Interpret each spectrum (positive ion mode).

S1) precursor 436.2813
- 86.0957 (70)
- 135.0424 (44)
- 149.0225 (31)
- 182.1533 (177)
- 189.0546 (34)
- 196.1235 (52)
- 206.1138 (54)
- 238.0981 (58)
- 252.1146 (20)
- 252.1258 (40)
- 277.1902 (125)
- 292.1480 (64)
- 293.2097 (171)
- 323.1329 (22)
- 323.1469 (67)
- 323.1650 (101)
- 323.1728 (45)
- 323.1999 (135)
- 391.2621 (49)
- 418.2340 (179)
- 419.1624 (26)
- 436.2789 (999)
Neutral losses: CH3NO to 391.2621. Low-mass fragments fit 86.0957 C5H12N+. Often a marker: 86.0957 (leucine or isoleucine immonium); isomers are possible. Elutes at 16.7 min.

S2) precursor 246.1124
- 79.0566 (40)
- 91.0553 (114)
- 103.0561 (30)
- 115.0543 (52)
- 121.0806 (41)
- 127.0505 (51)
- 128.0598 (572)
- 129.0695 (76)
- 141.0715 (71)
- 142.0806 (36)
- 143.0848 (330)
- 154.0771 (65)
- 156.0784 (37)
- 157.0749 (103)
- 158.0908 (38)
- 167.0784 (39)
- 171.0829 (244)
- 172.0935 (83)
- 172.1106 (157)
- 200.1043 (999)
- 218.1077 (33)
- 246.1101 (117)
Ion formula C14H16NO3+; adduct and structure open. This scan alone may not settle the call. Elutes at 16.8 min.

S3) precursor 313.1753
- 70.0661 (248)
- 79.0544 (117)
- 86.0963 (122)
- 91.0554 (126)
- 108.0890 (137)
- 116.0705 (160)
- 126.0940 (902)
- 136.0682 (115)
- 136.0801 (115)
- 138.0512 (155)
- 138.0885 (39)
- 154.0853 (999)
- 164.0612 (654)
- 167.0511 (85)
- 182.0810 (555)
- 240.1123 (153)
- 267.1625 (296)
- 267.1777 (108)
Low-mass fragments fit 116.0705 C5H10NO2+, 91.0554 C7H7+, 86.0963 C5H12N+, 79.0544 C6H7+, 70.0661 C4H8N+. Often a marker: 70.0661 (proline immonium); isomers are possible. Elutes at 16.7 min.

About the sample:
Source given for the study: vinegar
Instrument: Agilent 5977B,  TripleTOF5600
Material: commercial vinegar
Dataset: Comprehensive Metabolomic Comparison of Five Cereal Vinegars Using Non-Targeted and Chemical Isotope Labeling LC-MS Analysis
